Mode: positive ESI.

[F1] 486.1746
Strong, >30% | 287.120; 310.143 [C17H21NNaO3+]; 313.200
Medium, 5-30% | 103.038; 159.117; 187.149; 233.010; 253.198 [C19H25+]; 269.105 [C13H17O6+]; 271.122; 289.099; 289.133; 305.135; 307.154; 307.183; 308.156; 309.162; 309.203; 311.145; 313.143 [C17H22NaO4+]; 314.203; 328.151
-> Likely formula C23H29NO9 ([M+Na]+, ion C23H29NNaO9+). Likely class: Organooxygen compounds. Another ion of the same compound would help confirm this. (p = 0.89). RT = 241 s

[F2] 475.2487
Strong, >30% | 85.028 [C4H5O2+]; 253.146 [C14H21O4+]; 475.250 [C22H39N2O7S+ precursor]
Medium, 5-30% | 81.070 [C6H9+]; 109.099; 122.028 [C3H8NO2S+]; 123.117 [C9H15+]; 130.087 [C6H12NO2+]; 144.103 [C7H14NO2+]; 151.113 [C10H15O+]; 164.037; 169.125 [C10H17O2+]; 180.104 [C10H14NO2+]; 247.171 [C16H23O2+]; 254.150; 256.156 [C13H22NO4+]; 287.120 [C10H23O7S+]; 297.140 [C12H25O6S+]; 298.146; 314.232; 348.115 [C14H22NO7S+]; 428.070
-> Likely formula C22H38N2O7S ([M+H]+, ion C22H39N2O7S+). (p = 0.78). RT = 243 s.
Ranked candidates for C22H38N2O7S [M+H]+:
  0.17 CCCCCC=CC(CC(=O)OC(CC(=O)[O-])C[N+](C)(C)C)SCC(NC(C)=O)C(=O)O (in silico)
  0.83 other

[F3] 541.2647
Strong, >30% | 329.213 [C21H29O3+]; 347.223 [C21H31O4+]
Medium, 5-30% | 141.019 [C6H5O4+]; 149.134 [C11H17+]; 177.093 [C11H13O2+]; 225.166 [C17H21+]; 243.177 [C17H23O+]; 253.195 [C19H25+]; 269.192 [C19H25O+]; 271.207 [C19H27O+]; 283.207 [C20H27O+]; 287.202 [C19H27O2+]; 293.192 [C21H25O+]; 299.203 [C20H27O2+]; 311.203 [C21H27O2+]; 312.206; 317.213 [C20H29O3+]; 330.216; 348.227; 365.233 [C21H33O5+]
Weak, <5% | 251.182 [C19H23+]; 281.190 [C20H25O+]
-> Tentatively CC12CCC(OC3OC(C(=O)O)C(O)C(O)C3O)CC1CCC1C2C(=O)CC2(C)C1CCC2(O)C(=O)CO or a related isomer (C27H40O11, [M+H]+). Likely class: Steroids and steroid derivatives. (p = 0.52). RT = 244 s.
Ranked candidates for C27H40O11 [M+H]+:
  0.33 CC12CCC(OC3OC(C(=O)O)C(O)C(O)C3O)CC1CCC1C2C(=O)CC2(C)C1CCC2(O)C(=O)CO
  0.23 CC12CCC(O)CC1CCC1C2C(=O)CC2(C)C1CCC2(O)C(=O)COC1OC(C(=O)O)C(O)C(O)C1O
  0.44 other

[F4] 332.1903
Strong, >30% | 98.976 [H3O4S+]; 105.034 [C7H5O+]; 149.061 [C9H9O2+]; 173.135 [C13H17+]; 191.144 [C13H19O+]; 219.139 [C14H19O2+]
Medium, 5-30% | 93.071 [C7H9+]; 95.087 [C7H11+]; 105.070 [C8H9+]; 116.988; 121.067 [C8H9O+]; 133.102 [C10H13+]; 135.082 [C9H11O+]; 147.117 [C11H15+]; 149.134 [C11H17+]; 159.119 [C12H15+]; 183.119 [C14H15+]; 190.990; 201.129 [C14H17O+]; 233.002; 255.162 [C14H23O4+]; 287.201
-> Tentative composition C16H30NO4S+. A better scan would help confirm this. (p = 0.89). RT = 245 s

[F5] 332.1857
Strong, >30% | 149.061 [C9H9O2+]
Medium, 5-30% | 85.029 [C4H5O2+]; 98.979; 105.033; 105.073; 121.101 [C9H13+]; 131.090; 135.121; 145.103 [C11H13+]; 147.119 [C11H15+]; 149.098 [C10H13O+]; 150.064; 157.104; 232.933; 250.939
Weak, <5% | 107.086 [C8H11+]; 145.050; 173.100; 181.069; 233.010; 273.119; 287.206
-> Tentative composition C19H26NO4+. A better scan would help confirm this. (p = 0.78). RT = 249 s

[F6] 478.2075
Strong, >30% | 215.072 [C13H11O3+]; 300.162 [C18H22NO3+]; 302.177 [C18H24NO3+]
Medium, 5-30% | 112.077 [C6H10NO+]; 149.061 [C9H9O2+]; 169.068 [C12H9O+]; 179.131; 180.104 [C10H14NO2+]; 187.077 [C12H11O2+]; 197.062 [C13H9O2+]; 287.202 [C19H27O2+]; 301.163; 303.179; 304.187
Weak, <5% | 123.044 [C7H7O2+]; 141.020; 162.114; 164.110; 216.077; 221.157 [C14H21O2+]; 243.150; 249.190
-> Tentative composition C24H32NO9+. A better scan would help confirm this. (p = 0.70). RT = 255 s

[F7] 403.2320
Strong, >30% | 331.210 [C15H32NaO6+]; 403.231 [C18H36NaO8+ precursor]
Medium, 5-30% | 133.103 [C10H13+]; 332.212; 359.138
Weak, <5% | 119.087 [C9H11+]; 121.101; 135.119 [C10H15+]; 151.084; 197.087; 331.102; 333.219; 341.130
-> Likely formula C18H36O8 ([M+Na]+, ion C18H36NaO8+). (p = 0.83). RT = 255 s.
Ranked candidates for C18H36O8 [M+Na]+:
  0.30 CC(O)COC(C)COC(C)COC(C)COC(C)COCCC(=O)O
  0.12 CCC(C)COCCOCCOCCOCCOCCOCCC(=O)O
  0.03 CC(O)COC(C)COC(C)COC(C)COC(C)COC(C)C(=O)O (in silico)
  0.55 other

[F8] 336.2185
Strong, >30% | 85.029 [C4H5O2+]; 147.118 [C11H15+]; 336.219 [C19H30NO4+ precursor]
Medium, 5-30% | 91.055 [C7H7+]; 105.071 [C8H9+]; 119.086 [C9H11+]; 133.067 [C9H9O+]; 133.102 [C10H13+]; 144.103 [C7H14NO2+]; 157.051 [C7H9O4+]; 175.114 [C12H15O+]; 277.144 [C16H21O4+]
Weak, <5% | 79.055; 81.070; 86.033; 129.077; 148.121; 157.103; 193.124; 195.068; 211.098; 258.967
-> A weak lead: CAR 12:4, C19H29NO4, [M+H]+. (p = 0.63). RT = 256 s

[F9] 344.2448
Strong, >30% | 81.070 [C6H9+]; 123.118 [C9H15+]; 141.129 [C9H17O+]; 344.244 [C18H34NO5+ precursor]
Medium, 5-30% | 67.056 [C5H7+]; 82.072; 85.027; 95.087 [C7H11+]; 119.086 [C9H11+]; 124.121; 144.104 [C7H14NO2+]; 159.114; 209.133; 285.173 [C15H25O5+]; 331.228
Weak, <5% | 105.036; 133.102 [C10H13+]; 145.051 [C6H9O4+]; 145.104; 155.071 [C8H11O3+]; 165.090; 267.160 [C15H23O4+]
-> Likely formula C18H33NO5 ([M+H]+, ion C18H34NO5+). (p = 0.84). RT = 258 s

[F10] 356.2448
Strong, >30% | 135.118 [C10H15+]; 153.129 [C10H17O+]; 356.244 [C19H34NO5+ precursor]
Medium, 5-30% | 79.055 [C6H7+]; 81.071 [C6H9+]; 85.029 [C4H5O2+]; 93.070 [C7H9+]; 95.087 [C7H11+]; 97.066 [C6H9O+]; 107.086 [C8H11+]; 109.102 [C8H13+]; 136.121; 144.103 [C7H14NO2+]; 213.077 [C10H13O5+]; 297.170 [C16H25O5+]
Weak, <5% | 67.055; 69.071; 71.050; 94.074; 145.051; 145.105; 189.056
-> Likely formula C19H33NO5 ([M+H]+, ion C19H34NO5+). (p = 0.71). RT = 259 s

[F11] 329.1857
Strong, >30% | 149.061 [C9H9O2+]; 329.184 [C17H26N2NaO3+ precursor]
Medium, 5-30% | 85.029 [C4H5O2+]; 105.035 [C7H5O+]; 107.085; 119.085; 127.112 [C8H15O+]; 130.051 [C5H8NO3+]; 144.104 [C7H14NO2+]; 145.050; 148.074 [C7H11NNaO+]; 153.072 [C12H9+]; 161.098 [C11H13O+]; 162.109; 171.116; 221.084; 241.078; 243.138 [C14H20NaO2+]; 261.152 [C16H21O3+]; 285.101; 303.115
Weak, <5% | 131.087 [C10H11+]
-> Tentative composition C17H26N2NaO3+. A better scan would help confirm this. (p = 0.77). RT = 261 s

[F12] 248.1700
Strong, >30% | 97.066 [C6H9O+]; 107.087 [C8H11+]; 135.118 [C10H15+]; 153.129 [C10H17O+]
Medium, 5-30% | 61.011 [C2H5S+]; 69.070 [C5H9+]; 79.055 [C6H7+]; 81.071 [C6H9+]; 83.086 [C6H11+]; 93.071 [C7H9+]; 95.086 [C7H11+]; 109.102 [C8H13+]; 111.082 [C7H11O+]; 111.118 [C8H15+]; 136.121; 143.091 [C8H15S+]; 154.132; 171.139 [C10H19O2+]; 231.140
Weak, <5% | 67.055 [C5H7+]; 83.050; 108.090
-> Ion formula C12H26NO2S+; adduct and structure open. A better scan would help confirm this. (p = 0.94). RT = 262 s

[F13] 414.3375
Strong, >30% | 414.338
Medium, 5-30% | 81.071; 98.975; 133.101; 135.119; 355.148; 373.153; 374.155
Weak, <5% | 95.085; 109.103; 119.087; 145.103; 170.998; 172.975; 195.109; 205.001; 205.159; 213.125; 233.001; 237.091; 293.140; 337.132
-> Small ions: 145.103 C11H13+, 135.119 C10H15+, 119.087 C9H11+, 109.103 C8H13+, 81.071 C6H9+. Formula: undetermined. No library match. RT = 269 s

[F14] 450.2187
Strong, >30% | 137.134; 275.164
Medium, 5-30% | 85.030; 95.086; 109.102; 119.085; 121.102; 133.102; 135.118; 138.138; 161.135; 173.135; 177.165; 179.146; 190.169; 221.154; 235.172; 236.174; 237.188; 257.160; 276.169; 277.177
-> Small ions: 173.135 C13H17+, 137.134 C10H17+, 135.118 C10H15+, 133.102 C10H13+, 121.102 C9H13+, 109.102 C8H13+, 95.086 C7H11+, 85.030 C4H5O2+. Formula: undetermined. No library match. RT = 271 s

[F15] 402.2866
Strong, >30% | 402.285 [C21H40NO6+ precursor]
Medium, 5-30% | 81.071 [C6H9+]; 85.030 [C4H5O2+]; 93.069; 95.086 [C7H11+]; 107.088 [C8H11+]; 121.104; 137.133 [C10H17+]; 144.104 [C7H14NO2+]; 155.146 [C10H19O+]; 163.150 [C12H19+]; 181.161 [C12H21O+]; 199.171 [C12H23O2+]
Weak, <5% | 119.091; 156.151; 164.153; 168.104 [C9H14NO2+]; 169.105; 241.186; 325.203 [C18H29O5+]; 326.207; 343.216 [C18H31O6+]
-> Likely formula C21H39NO6 ([M+H]+, ion C21H40NO6+). (p = 0.88). RT = 273 s

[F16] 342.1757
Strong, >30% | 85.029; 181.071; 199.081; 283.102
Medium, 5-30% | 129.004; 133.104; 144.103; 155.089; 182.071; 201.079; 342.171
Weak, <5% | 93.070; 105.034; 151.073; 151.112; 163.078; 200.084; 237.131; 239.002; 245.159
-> Precursor loses C3H9N to 283.102. Small ions: 85.029 C4H5O2+. Formula: undetermined. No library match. RT = 274 s

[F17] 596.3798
Strong, >30% | 126.056 [C6H8NO2+]; 138.056 [C7H8NO2+]; 186.077 [C8H12NO4+]; 204.088 [C8H14NO5+]
Medium, 5-30% | 144.066 [C6H10NO3+]; 168.067 [C8H10NO3+]; 187.082; 205.091; 355.266 [C24H35O2+]; 357.280 [C24H37O2+]; 377.166; 395.176 [C20H27O8+]; 535.186; 536.184; 553.201
Weak, <5% | 84.047; 133.103; 139.058; 161.137; 181.126; 379.178 [C20H27O7+]; 593.330
-> Tentatively CC(=O)NC1C(OC2CC3C4CCC(C(C)CCC(=O)O)C4(C)CCC3C3(C)CCC(O)CC23)OC(CO)C(O)C1O or a related isomer (C32H53NO9, [M+H]+). Likely class: Steroids and steroid derivatives. (p = 0.52). RT = 278 s.
Ranked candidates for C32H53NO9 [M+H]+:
  0.11 CC(=O)NC1C(OC2CC3C4CCC(C(C)CCC(=O)O)C4(C)CCC3C3(C)CCC(O)CC23)OC(CO)C(O)C1O
  0.08 CC(=O)NC1C(OC2CCC3(C)C(C2)CC(O)C2C3CCC3(C)C(C(C)CCC(=O)O)CCC23)OC(CO)C(O)C1O
  0.05 CC(=O)NC1C(OC2CC3CC(O)CCC3(C)C3CCC4(C)C(C(C)CCC(=O)O)CCC4C23)OC(CO)C(O)C1O
  0.05 CC(=O)NC1C(OC2CCC3(C)C(CCC4C3CC(O)C3(C)C(C(C)CCC(=O)O)CCC43)C2)OC(CO)C(O)C1O
  0.04 CC(=O)NC1C(OC2CCC3(C)C(C2)C(O)CC2C4CCC(C(C)CCC(=O)O)C4(C)CCC23)OC(CO)C(O)C1O
  0.67 other

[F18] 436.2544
Strong, >30% | 189.165 [C14H21+]; 207.176 [C14H23O+]
Medium, 5-30% | 81.070 [C6H9+]; 93.072 [C7H9+]; 107.086 [C8H11+]; 109.103 [C8H13+]; 119.088 [C9H11+]; 121.103 [C9H13+]; 123.120; 133.101 [C10H13+]; 135.117 [C10H15+]; 141.020 [C6H5O4+]; 149.134 [C11H17+]; 151.112 [C10H15O+]; 161.134 [C12H17+]; 163.149 [C12H19+]; 165.165 [C12H21+]; 177.165 [C13H21+]; 205.161 [C14H21O+]; 223.169; 225.186 [C14H25O2+]; 263.163
-> Tentative composition C20H38NO9+. RT = 279 s

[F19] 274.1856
Strong, >30% | 81.071 [C6H9+]; 95.086 [C7H11+]; 119.086 [C9H11+]; 135.119 [C10H15+]; 137.133 [C10H17+]; 161.135 [C12H17+]; 169.107 [C10H17S+]
Medium, 5-30% | 69.070 [C5H9+]; 83.087 [C6H11+]; 85.011 [C4H5S+]; 93.072 [C7H9+]; 105.070 [C8H9+]; 107.087 [C8H11+]; 109.066 [C7H9O+]; 109.102 [C8H13+]; 121.102 [C9H13+]; 127.022 [C6H7OS+]; 133.101 [C10H13+]; 179.145 [C12H19O+]; 183.123; 229.128 [C12H21O2S+]; 234.953
-> Tentative composition C14H28NO2S+. (p = 0.76). RT = 282 s

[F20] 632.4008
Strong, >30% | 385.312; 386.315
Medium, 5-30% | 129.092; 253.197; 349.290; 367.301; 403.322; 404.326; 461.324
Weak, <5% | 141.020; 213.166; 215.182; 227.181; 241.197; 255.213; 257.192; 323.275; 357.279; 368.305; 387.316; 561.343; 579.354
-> Likely formula C32H54O11 ([M+NH4]+, ion C32H58NO11+). Some main peaks are unassigned, so the spectrum may be mixed. RT = 282 s

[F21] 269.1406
Strong, >30% | 209.119 [C12H17O3+]
Medium, 5-30% | 135.045 [C8H7O2+]; 139.040 [C7H7O3+]; 153.056 [C8H9O3+]; 210.123
Weak, <5% | 119.088; 205.125
-> [M+H]+ of C14H20O5; best candidate, uncertain: CCCCCc1oc(CCC(=O)O)c(C(=O)O)c1C. (p = 0.62). RT = 284 s.
Ranked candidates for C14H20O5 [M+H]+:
  0.62 CCCCCc1oc(CCC(=O)O)c(C(=O)O)c1C
  0.38 other

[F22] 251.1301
Strong, >30% | 139.041 [C7H7O3+]; 153.056 [C8H9O3+]; 209.119 [C12H17O3+]
Medium, 5-30% | 121.030 [C7H5O2+]; 135.046 [C8H7O2+]; 210.122
Weak, <5% | 119.087; 154.059; 163.115
-> Likely formula C14H18O4 ([M+H]+, ion C14H19O4+). (p = 0.79). RT = 284 s

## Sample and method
Source: Homo sapiens
Mass spectrometer: impact
Study design: Untargeted LC-MS/MS metabolomics of human urine and stool samples from people with type 1 diabetes and non-diabetic controls, with normal or overweight status. The design supports comparing disease groups and body-weight groups.
Material: Urine
Method: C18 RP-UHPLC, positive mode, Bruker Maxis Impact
Clinical group: type 1 diabetes
Dataset: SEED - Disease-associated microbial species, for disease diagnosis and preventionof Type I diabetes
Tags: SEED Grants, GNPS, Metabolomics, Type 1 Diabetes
